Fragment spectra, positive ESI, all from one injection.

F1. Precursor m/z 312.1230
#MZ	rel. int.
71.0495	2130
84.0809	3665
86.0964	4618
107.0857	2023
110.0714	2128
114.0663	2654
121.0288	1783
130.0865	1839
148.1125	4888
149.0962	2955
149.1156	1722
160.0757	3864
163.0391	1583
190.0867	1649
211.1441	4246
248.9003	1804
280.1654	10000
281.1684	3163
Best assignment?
Small ions: 149.0962 C10H13O+, 148.1125 C10H14N+, 130.0865 C6H12NO2+, 114.0663 C4H8N3O+, 110.0714 C5H8N3+, 107.0857 C8H11+, 86.0964 C5H12N+, 84.0809 C5H10N+, 71.0495 C4H7O+. Often a marker: 110.0714 (histidine immonium), 86.0964 (leucine or isoleucine immonium), 84.0809 (lysine or pipecolate immonium); isomers are possible. Eluted at 2.7 min.

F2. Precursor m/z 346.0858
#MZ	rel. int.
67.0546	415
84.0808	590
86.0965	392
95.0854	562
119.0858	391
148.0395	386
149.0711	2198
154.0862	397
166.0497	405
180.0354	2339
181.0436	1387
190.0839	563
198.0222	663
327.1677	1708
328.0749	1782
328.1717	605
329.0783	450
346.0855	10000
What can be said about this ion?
C16H16N3O4S+; most likely C16H15N3O4S as [M+H]+. No structure assigned. (p = 0.80). Eluted at 3.1 min.
Assigned peaks: m/z 346.0855 C16H16N3O4S+ precursor; m/z 328.0749 C16H14N3O3S+ (loss of H2O); m/z 198.0222 C8H8NO3S+; m/z 181.0436 C8H9N2OS+; m/z 180.0354 C8H8N2OS+•; m/z 166.0497 C8H8NO3+; m/z 154.0862 C8H12NO2+; m/z 149.0711 C8H9N2O+; m/z 148.0395 C8H6NO2+; m/z 119.0858 C9H11+; m/z 95.0854 C7H11+; m/z 84.0808 C5H10N+; m/z 67.0546 C5H7+
Structure candidates for C16H15N3O4S [M+H]+, most likely first: COc1ccc2nc(SCc3[nH]cc(C)c(=O)c3C(=O)O)[nH]c2c1 (in silico), p=11%; COc1ccc2nc(SCc3[nH]cc(C(=O)O)c(=O)c3C)[nH]c2c1 (in silico), p=7%; other, p=82%

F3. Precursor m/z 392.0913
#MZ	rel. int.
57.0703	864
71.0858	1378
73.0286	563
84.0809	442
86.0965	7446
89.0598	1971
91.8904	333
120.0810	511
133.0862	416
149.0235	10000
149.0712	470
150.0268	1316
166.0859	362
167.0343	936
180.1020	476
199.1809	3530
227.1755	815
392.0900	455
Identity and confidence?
Small ions: 120.0810 C8H10N+, 89.0598 C4H9O2+, 86.0965 C5H12N+, 73.0286 C3H5O2+, 71.0858 C5H11+, 57.0703 C4H9+. Often a marker: 89.0598 (polyethylene glycol unit), 86.0965 (leucine or isoleucine immonium); isomers are possible. Eluted at 3.0 min.

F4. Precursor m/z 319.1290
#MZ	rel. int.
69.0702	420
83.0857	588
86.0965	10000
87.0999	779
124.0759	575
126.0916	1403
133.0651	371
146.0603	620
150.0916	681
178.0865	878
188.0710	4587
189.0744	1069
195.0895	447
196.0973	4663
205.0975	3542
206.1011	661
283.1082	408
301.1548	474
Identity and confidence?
Likely calcium adduct ion: CaC10H23N4O5+. (p = 0.51). Eluted at 2.9 min.

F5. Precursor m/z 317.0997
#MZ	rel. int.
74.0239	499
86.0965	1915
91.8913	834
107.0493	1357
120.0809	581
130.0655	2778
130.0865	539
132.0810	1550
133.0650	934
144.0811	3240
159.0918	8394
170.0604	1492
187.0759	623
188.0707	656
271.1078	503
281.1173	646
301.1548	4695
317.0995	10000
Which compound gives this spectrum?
Small ions: 159.0918 C10H11N2+, 144.0811 C10H10N+, 132.0810 C9H10N+, 130.0865 C6H12NO2+, 130.0655 C9H8N+, 120.0809 C8H10N+, 107.0493 C7H7O+, 86.0965 C5H12N+, 74.0239 C2H4NO2+. Often a marker: 159.0918 (tryptophan immonium), 130.0655 (indole methylene), 86.0965 (leucine or isoleucine immonium); isomers are possible. Eluted at 3.1 min.

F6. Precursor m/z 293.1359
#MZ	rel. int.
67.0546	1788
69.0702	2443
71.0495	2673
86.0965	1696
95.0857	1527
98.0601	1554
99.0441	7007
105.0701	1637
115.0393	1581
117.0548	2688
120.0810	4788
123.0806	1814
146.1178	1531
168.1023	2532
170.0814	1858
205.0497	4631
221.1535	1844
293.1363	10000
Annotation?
Small ions: 170.0814 C8H12NO3+, 168.1023 C9H14NO2+, 146.1178 C7H16NO2+, 123.0806 C8H11O+, 120.0810 C8H10N+, 117.0548 C5H9O3+, 115.0393 C5H7O3+, 105.0701 C8H9+, 99.0441 C5H7O2+, 98.0601 C5H8NO+, 95.0857 C7H11+, 86.0965 C5H12N+, 71.0495 C4H7O+, 69.0702 C5H9+, 67.0546 C5H7+. Often a marker: 120.0810 (phenylalanine immonium), 86.0965 (leucine or isoleucine immonium); isomers are possible. Eluted at 3.1 min.

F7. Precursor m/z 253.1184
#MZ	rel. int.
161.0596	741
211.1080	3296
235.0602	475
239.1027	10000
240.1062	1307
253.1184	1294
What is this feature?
C12H17N2O4+; most likely C12H16N2O4 as [M+H]+. No structure assigned. (p = 0.83). Eluted at 3.0 min.
Assigned peaks: m/z 253.1184 C12H17N2O4+ precursor; m/z 239.1027 C11H15N2O4+ (loss of CH2); m/z 211.1080 C10H15N2O3+ (loss of C2H2O); m/z 161.0596 C10H9O2+ (loss of C2H8N2O2)

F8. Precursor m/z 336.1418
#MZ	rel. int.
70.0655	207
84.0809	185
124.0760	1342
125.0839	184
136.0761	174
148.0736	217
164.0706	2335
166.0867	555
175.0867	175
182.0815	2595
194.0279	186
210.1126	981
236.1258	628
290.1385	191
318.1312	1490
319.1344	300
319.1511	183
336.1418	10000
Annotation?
Ion formula probably C15H23NNaO6+. Another ion of the same compound would help confirm this. (p = 0.90). Eluted at 3.1 min.
Assigned peaks: m/z 336.1418 C15H23NNaO6+ precursor; m/z 318.1312 C15H21NNaO5+ (loss of H2O); m/z 236.1258 C11H19NNaO3+; m/z 210.1126 C11H16NO3+; m/z 182.0815 C9H12NO3+; m/z 166.0867 C9H12NO2+; m/z 164.0706 C9H10NO2+; m/z 148.0736 C7H11NNaO+; m/z 136.0761 C8H10NO+; m/z 124.0760 C7H10NO+; m/z 84.0809 C5H10N+; m/z 70.0655 C4H8N+

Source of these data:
Sample origin: Homo sapiens
Mass spectrometer: Q Exactive
Study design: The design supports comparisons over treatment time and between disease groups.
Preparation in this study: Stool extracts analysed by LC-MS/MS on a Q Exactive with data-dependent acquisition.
Run details: clinical group: inflammatory bowel disease; time: week 2; material: feces
Dataset: Untargeted Metabolomics Samples UCSD
Repository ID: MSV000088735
